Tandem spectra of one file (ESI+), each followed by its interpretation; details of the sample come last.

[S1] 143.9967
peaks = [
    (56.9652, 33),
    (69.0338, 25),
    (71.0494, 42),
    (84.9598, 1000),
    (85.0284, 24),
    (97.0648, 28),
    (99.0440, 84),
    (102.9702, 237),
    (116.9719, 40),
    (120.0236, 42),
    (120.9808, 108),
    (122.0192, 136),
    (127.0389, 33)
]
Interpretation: Reads as inorganic or metal-containing ion. (p = 0.80). RT = 0.9 min

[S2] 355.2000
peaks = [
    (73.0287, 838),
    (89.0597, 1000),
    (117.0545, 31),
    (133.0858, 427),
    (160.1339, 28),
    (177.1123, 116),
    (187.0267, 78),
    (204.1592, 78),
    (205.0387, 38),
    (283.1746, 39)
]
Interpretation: By mass alone: 89.0597 C4H9O2+, 73.0287 C3H5O2+. Often a marker: 89.0597 (polyethylene glycol unit); isomers are possible. No formula scored well. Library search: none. RT = 0.8 min

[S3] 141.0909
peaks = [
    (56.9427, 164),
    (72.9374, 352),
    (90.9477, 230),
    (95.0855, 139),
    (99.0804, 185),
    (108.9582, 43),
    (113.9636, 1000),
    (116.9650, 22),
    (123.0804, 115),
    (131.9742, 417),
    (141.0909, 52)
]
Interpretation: Likely formula C8H12O2 ([M+H]+, ion C8H13O2+). Much of the strong signal is not assigned to this ion. RT = 0.8 min

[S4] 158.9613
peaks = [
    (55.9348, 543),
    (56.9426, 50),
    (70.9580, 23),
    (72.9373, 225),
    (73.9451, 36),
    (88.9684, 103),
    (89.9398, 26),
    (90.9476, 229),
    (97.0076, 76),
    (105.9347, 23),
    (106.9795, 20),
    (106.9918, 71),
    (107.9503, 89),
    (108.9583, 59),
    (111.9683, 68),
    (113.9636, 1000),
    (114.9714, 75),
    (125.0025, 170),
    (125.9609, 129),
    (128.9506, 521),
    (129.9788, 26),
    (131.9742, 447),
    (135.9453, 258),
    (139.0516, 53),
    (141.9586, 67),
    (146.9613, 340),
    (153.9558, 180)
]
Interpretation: Reads as inorganic or metal-containing ion. (p = 0.80). RT = 0.9 min

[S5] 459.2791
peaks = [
    (73.0286, 118, "C3H5O2+"),
    (87.0438, 139, "C4H7O2+"),
    (89.0597, 1000, "C4H9O2+"),
    (133.0858, 511),
    (169.7935, 26),
    (177.1122, 105, "C8H17O4+"),
    (177.1387, 21),
    (217.2186, 22),
    (451.4138, 25)
]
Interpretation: Tentatively decaethylene glycol, OCCOCCOCCOCCOCCOCCOCCOCCOCCOCCO (C20H42O11, [M+H]+). Likely class: Organooxygen compounds. (p = 0.66). RT = 0.9 min.
Candidates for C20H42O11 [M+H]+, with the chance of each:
- decaethylene glycol, OCCOCCOCCOCCOCCOCCOCCOCCOCCOCCO (66%)
- not listed (34%)

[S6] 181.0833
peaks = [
    (70.9420, 32),
    (85.0283, 22),
    (111.9683, 317),
    (123.0416, 1000, "C5H8NaO2+ (loss of C3H6O)"),
    (124.0449, 24),
    (129.9790, 120),
    (139.9633, 60),
    (139.9810, 26),
    (157.9739, 73),
    (181.0835, 530, "C8H14NaO3+ (precursor)")
]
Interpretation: Ion formula probably C8H14NaO3+. (p = 0.68). RT = 0.8 min.
Candidates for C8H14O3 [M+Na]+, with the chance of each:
- 1-hydroxypropyl 2-methylbut-2-enoate, CC=C(C)C(=O)OC(O)CC (30%)
- 1-hydroxypropyl 3-methylbut-2-enoate, CCC(O)OC(=O)C=C(C)C (8%)
- 4-hydroxy-4-methylheptane-2,6-dione, CC(=O)CC(C)(O)CC(C)=O (4%)
- not listed (58%)

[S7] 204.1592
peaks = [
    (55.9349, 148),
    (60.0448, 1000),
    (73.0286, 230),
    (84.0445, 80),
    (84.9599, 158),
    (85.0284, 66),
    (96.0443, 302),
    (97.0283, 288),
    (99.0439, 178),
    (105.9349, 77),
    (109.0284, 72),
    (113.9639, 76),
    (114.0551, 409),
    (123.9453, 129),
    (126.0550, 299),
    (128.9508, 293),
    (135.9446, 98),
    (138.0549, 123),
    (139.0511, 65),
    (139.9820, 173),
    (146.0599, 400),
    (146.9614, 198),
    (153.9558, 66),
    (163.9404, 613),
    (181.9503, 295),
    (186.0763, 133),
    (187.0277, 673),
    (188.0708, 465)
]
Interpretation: Ion formula probably C10H22NO3+. Much of the strong signal is not assigned to this ion. RT = 0.9 min

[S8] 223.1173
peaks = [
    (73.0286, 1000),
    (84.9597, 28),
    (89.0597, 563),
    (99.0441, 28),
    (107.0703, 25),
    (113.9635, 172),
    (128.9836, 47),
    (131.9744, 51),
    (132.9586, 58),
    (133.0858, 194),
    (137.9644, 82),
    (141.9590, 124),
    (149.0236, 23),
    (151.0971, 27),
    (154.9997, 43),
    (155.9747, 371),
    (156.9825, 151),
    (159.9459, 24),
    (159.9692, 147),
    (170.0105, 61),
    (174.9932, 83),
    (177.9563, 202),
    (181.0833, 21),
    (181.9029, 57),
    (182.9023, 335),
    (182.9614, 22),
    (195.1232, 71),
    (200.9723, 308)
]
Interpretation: Likely formula C9H18O6 ([M+H]+, ion C9H19O6+). Much of the strong signal is not assigned to this ion. RT = 0.9 min

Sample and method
Source given for the study: environmental samples
Instrument: Q Exactive
Preparation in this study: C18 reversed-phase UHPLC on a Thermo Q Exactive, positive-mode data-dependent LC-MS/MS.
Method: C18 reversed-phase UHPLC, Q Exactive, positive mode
Study: EMP 500 Metabolomics
